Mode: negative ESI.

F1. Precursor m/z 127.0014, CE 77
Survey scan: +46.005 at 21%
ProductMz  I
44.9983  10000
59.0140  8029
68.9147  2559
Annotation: Likely salt cluster ion: C3H4O4Na-. (p = 0.97). Retention 802 s.

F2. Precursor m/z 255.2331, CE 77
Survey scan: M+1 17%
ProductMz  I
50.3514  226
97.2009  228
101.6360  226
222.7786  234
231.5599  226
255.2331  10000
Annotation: The ion is C16H31O2-. This scan alone may not settle the call. Retention 805 s.

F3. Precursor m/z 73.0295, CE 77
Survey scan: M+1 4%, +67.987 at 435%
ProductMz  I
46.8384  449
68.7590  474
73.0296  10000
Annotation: Best ion formula, uncertain: C3H5O2-. This scan alone may not settle the call. Retention 801 s.

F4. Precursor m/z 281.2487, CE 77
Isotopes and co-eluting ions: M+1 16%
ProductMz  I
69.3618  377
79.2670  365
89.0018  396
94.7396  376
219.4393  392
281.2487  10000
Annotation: The ion is C18H33O2-. This scan alone may not settle the call. Retention 807 s.

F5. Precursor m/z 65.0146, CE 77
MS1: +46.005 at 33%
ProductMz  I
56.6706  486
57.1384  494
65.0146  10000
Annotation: Best ion formula, uncertain: C3HN2-. This scan alone may not settle the call. Retention 804 s.

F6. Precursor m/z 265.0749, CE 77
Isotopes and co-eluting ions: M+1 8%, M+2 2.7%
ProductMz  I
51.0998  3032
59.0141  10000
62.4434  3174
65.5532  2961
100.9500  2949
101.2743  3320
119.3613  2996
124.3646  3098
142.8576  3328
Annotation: Best ion formula, uncertain: C10H17O6S-. Much of the strong signal is not assigned to this ion. Retention 801 s.

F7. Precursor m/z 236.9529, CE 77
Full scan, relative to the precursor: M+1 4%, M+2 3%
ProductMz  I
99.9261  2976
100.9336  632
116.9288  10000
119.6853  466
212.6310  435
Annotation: Reads as inorganic or metal-containing ion. This scan alone may not settle the call. (p = 0.78). Retention 801 s.

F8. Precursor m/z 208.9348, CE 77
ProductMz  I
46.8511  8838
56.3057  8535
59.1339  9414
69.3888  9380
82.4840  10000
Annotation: Best ion formula, uncertain: C2H6ClO5S2-. This ion alone may not settle the call. Much of the strong signal is not assigned to this ion. Retention 802 s.

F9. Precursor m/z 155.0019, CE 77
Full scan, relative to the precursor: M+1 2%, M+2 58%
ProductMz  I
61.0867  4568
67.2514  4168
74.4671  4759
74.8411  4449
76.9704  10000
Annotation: The ion is C3H7O5S-. This scan alone may not settle the call. Retention 807 s.

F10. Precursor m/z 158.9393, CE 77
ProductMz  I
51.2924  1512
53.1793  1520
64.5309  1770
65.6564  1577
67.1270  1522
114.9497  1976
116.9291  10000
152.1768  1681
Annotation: Reads as metal adduct ion. This scan alone may not settle the call. (p = 0.80). Retention 806 s.

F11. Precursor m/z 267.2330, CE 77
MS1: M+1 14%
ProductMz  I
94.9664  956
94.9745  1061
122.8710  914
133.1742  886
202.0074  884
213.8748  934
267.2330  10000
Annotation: Best ion formula, uncertain: C17H31O2-. Retention 802 s.

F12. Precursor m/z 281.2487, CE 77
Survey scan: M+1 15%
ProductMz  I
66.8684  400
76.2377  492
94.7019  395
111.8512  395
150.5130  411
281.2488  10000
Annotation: The ion is C18H33O2-. This scan alone may not settle the call. Retention 803 s.

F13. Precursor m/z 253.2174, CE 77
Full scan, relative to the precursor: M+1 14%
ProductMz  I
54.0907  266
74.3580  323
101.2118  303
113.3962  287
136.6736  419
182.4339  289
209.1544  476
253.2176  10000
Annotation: The ion is C16H29O2-. This scan alone may not settle the call. Retention 804 s.

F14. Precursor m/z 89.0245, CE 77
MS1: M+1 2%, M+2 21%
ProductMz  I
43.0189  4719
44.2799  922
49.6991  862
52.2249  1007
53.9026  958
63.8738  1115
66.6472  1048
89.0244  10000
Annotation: The ion is C3H5O3-. This scan alone may not settle the call. Retention 805 s.

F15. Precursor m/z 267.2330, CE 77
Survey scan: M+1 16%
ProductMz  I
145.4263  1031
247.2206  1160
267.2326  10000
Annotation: Best ion formula, uncertain: C17H31O2-. This scan alone may not settle the call. Retention 805 s.

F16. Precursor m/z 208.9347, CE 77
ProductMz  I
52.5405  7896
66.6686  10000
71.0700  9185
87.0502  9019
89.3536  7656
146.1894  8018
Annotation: Best ion formula, uncertain: C2H6ClO5S2-. This ion alone may not settle the call. Much of the strong signal is not assigned to this ion. Retention 806 s.

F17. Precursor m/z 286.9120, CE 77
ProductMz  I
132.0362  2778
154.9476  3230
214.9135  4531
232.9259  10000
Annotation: Reads as inorganic or metal-containing ion. (p = 0.65). Retention 807 s.

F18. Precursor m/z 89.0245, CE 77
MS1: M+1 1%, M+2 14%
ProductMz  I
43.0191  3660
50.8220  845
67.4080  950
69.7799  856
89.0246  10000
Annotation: The ion is C3H5O3-. This scan alone may not settle the call. (p = 0.98). Retention 802 s.
Peaks: 43.0191 C2H3O- | 89.0246 C3H5O3- (precursor)

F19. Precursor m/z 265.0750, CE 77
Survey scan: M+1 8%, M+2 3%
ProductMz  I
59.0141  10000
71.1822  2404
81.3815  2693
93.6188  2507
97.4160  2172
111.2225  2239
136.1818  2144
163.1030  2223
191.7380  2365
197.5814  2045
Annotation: Likely formula C10H18O6S ([M-H]-, ion C10H17O6S-). Much of the strong signal is not assigned to this ion. Retention 805 s.

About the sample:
Species: Escherichia coli
Mass spectrometer: Thermo Orbitrap Exploris 240
Material: bacterial cell pellet
Dose: 4x MIC
Strain: clinical isolate
Time: 2 h
Title: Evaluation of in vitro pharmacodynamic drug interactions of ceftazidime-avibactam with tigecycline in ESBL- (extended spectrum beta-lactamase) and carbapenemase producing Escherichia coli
